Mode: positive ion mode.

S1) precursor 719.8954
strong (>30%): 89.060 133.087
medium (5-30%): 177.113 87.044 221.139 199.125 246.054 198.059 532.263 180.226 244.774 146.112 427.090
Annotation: Fragments with one fitting formula: 89.060 C4H9O2+, 87.044 C4H7O2+. Possible markers: 89.060 (polyethylene glycol unit). No confident formula. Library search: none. Elutes at 83 s. CE 35.

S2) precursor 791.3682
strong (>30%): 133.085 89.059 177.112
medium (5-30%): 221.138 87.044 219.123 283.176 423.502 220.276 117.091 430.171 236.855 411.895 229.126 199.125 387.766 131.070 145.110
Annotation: Fragments with one fitting formula: 131.070 C6H11O3+, 117.091 C6H13O2+, 89.059 C4H9O2+, 87.044 C4H7O2+. Possible markers: 89.059 (polyethylene glycol unit). No confident formula. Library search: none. Elutes at 90 s. CE 35.

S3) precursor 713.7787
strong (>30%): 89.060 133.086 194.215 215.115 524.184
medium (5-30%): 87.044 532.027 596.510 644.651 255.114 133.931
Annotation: Fragments with one fitting formula: 89.060 C4H9O2+, 87.044 C4H7O2+. Possible markers: 89.060 (polyethylene glycol unit). No confident formula. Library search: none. The spectrum may be mixed. Elutes at 88 s. CE 35.

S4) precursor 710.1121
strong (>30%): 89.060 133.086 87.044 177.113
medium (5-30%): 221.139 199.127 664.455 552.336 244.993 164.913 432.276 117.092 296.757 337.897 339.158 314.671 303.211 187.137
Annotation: Fragments with one fitting formula: 89.060 C4H9O2+, 87.044 C4H7O2+. Possible markers: 89.060 (polyethylene glycol unit). No confident formula. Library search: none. The spectrum may be mixed. Elutes at 80 s. CE 35.

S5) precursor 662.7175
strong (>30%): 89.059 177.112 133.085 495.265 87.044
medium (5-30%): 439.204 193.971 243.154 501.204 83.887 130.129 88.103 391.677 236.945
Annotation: Fragments with one fitting formula: 89.059 C4H9O2+, 87.044 C4H7O2+. Possible markers: 89.059 (polyethylene glycol unit). No confident formula. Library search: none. Elutes at 79 s. CE 35.

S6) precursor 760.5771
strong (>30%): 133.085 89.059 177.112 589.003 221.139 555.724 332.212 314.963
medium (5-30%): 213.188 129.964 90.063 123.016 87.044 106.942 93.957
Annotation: Best ion formula, uncertain: C38H82NO13+. The spectrum may be mixed. Elutes at 84 s. CE 35.
Peaks: m/z 87.044 C4H7O2+ | m/z 89.059 C4H9O2+ | m/z 177.112 C8H17O4+ | m/z 332.212 C24H28O+•

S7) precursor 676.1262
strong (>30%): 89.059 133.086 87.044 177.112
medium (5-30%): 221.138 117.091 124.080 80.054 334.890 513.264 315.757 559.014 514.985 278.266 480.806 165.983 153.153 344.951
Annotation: Fragments with one fitting formula: 117.091 C6H13O2+, 89.059 C4H9O2+, 87.044 C4H7O2+. Possible markers: 89.059 (polyethylene glycol unit). Formula candidates: C26H31NO18P+ (score 0.17, explains 66%). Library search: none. Elutes at 77 s. CE 35.

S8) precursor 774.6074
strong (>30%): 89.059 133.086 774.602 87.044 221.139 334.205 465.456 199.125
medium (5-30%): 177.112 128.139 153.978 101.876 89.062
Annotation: Fragments with one fitting formula: 89.059 C4H9O2+, 87.044 C4H7O2+. Possible markers: 89.059 (polyethylene glycol unit). No confident formula. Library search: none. Elutes at 82 s. CE 35.

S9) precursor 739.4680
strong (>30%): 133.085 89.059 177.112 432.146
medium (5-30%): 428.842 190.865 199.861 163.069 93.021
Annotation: Fragments with one fitting formula: 89.059 C4H9O2+. Possible markers: 89.059 (polyethylene glycol unit). No confident formula. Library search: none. The spectrum may be mixed. Elutes at 82 s. CE 35.

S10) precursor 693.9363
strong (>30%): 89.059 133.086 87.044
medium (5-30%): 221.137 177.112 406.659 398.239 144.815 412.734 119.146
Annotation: Fragments with one fitting formula: 89.059 C4H9O2+, 87.044 C4H7O2+. Possible markers: 89.059 (polyethylene glycol unit). No confident formula. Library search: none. Elutes at 76 s. CE 35.

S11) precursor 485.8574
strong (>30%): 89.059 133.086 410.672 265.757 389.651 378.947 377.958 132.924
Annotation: Reads as inorganic or metal-containing ion. The spectrum may be mixed. Elutes at 88 s. CE 35.

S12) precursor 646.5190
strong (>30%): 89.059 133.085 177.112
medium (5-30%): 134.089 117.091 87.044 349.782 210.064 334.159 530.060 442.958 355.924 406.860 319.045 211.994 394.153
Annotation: Fragments with one fitting formula: 117.091 C6H13O2+, 89.059 C4H9O2+, 87.044 C4H7O2+. Possible markers: 89.059 (polyethylene glycol unit). No confident formula. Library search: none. Elutes at 83 s. CE 35.

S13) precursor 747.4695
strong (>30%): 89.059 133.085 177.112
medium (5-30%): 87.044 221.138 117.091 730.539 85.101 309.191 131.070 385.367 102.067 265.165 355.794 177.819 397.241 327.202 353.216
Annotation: Fragments with one fitting formula: 131.070 C6H11O3+, 117.091 C6H13O2+, 89.059 C4H9O2+, 87.044 C4H7O2+, 85.101 C6H13+. Possible markers: 89.059 (polyethylene glycol unit). No confident formula. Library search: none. Elutes at 79 s. CE 35.

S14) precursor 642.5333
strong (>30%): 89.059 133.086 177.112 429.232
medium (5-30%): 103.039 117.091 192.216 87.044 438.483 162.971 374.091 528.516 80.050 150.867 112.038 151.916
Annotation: Fragments with one fitting formula: 117.091 C6H13O2+, 103.039 C4H7O3+, 89.059 C4H9O2+, 87.044 C4H7O2+. Possible markers: 89.059 (polyethylene glycol unit). No confident formula. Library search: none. Elutes at 88 s. CE 35.

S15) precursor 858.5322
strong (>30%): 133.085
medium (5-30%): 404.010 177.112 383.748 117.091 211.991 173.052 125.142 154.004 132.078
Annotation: Fragments with one fitting formula: 117.091 C6H13O2+. No confident formula. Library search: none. Elutes at 83 s. CE 35.

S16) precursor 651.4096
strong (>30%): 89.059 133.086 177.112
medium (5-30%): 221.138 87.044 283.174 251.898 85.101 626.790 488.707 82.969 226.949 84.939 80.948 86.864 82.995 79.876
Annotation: Fragments with one fitting formula: 89.059 C4H9O2+, 87.044 C4H7O2+, 85.101 C6H13+. Possible markers: 89.059 (polyethylene glycol unit). Formula candidates: C36H59O10+ (score 0.48, explains 53%). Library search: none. Elutes at 90 s. CE 35.

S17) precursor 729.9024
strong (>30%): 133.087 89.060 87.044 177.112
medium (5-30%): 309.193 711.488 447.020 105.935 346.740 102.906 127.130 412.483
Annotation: Fragments with one fitting formula: 89.060 C4H9O2+, 87.044 C4H7O2+. Possible markers: 89.060 (polyethylene glycol unit). No confident formula. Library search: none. Elutes at 80 s. CE 35.

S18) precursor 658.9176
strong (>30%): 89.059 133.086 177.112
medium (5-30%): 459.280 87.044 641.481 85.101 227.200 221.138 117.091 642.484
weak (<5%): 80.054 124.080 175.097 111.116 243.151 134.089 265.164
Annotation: Fragments with one fitting formula: 117.091 C6H13O2+, 89.059 C4H9O2+, 87.044 C4H7O2+, 85.101 C6H13+. Possible markers: 89.059 (polyethylene glycol unit). No confident formula. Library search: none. Elutes at 80 s. CE 35.

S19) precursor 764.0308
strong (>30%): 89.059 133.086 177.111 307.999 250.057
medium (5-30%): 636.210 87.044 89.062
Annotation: Fragments with one fitting formula: 89.059 C4H9O2+, 87.044 C4H7O2+. Possible markers: 89.059 (polyethylene glycol unit). No confident formula. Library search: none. Elutes at 76 s. CE 35.

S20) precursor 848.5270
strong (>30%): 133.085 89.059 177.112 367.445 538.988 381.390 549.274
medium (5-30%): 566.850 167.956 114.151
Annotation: Fragments with one fitting formula: 89.059 C4H9O2+. Possible markers: 89.059 (polyethylene glycol unit). No confident formula. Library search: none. The spectrum may be mixed. Elutes at 85 s. CE 35.

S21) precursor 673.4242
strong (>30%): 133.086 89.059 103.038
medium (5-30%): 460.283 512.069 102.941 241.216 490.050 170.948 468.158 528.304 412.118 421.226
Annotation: Fragments with one fitting formula: 103.038 C4H7O3+, 89.059 C4H9O2+. Possible markers: 89.059 (polyethylene glycol unit). No confident formula. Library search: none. Elutes at 88 s. CE 35.

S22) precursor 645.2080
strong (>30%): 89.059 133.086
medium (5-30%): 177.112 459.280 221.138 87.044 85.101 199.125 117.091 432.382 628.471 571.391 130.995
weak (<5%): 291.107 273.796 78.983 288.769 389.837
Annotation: Fragments with one fitting formula: 117.091 C6H13O2+, 89.059 C4H9O2+, 87.044 C4H7O2+, 85.101 C6H13+. Possible markers: 89.059 (polyethylene glycol unit). No confident formula. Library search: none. Elutes at 84 s. CE 35.

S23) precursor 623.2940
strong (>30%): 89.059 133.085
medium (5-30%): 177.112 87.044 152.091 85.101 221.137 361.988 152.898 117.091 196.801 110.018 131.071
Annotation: Fragments with one fitting formula: 152.091 C5H14NO4+, 131.071 C6H11O3+, 117.091 C6H13O2+, 89.059 C4H9O2+, 87.044 C4H7O2+, 85.101 C6H13+. Possible markers: 89.059 (polyethylene glycol unit). No confident formula. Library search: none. Elutes at 83 s. CE 35.

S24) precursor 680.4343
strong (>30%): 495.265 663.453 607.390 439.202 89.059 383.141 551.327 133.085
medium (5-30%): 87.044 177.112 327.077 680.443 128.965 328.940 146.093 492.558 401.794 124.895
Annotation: Fragments with one fitting formula: 89.059 C4H9O2+, 87.044 C4H7O2+. Possible markers: 89.059 (polyethylene glycol unit). No confident formula. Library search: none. Elutes at 75 s. CE 35.

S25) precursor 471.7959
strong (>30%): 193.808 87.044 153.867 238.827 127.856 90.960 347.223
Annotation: Reads as inorganic or metal-containing ion. Elutes at 79 s. CE 35.

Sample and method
Species: Homo sapiens
Acquired on: Obitrap ID-X Tribrid
Time: 219 days post-mortem
Decomposition stage: Skeletonised
Clinical group: deceased body donor
Method: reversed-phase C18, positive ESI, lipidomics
Material: tibial bone
Dataset: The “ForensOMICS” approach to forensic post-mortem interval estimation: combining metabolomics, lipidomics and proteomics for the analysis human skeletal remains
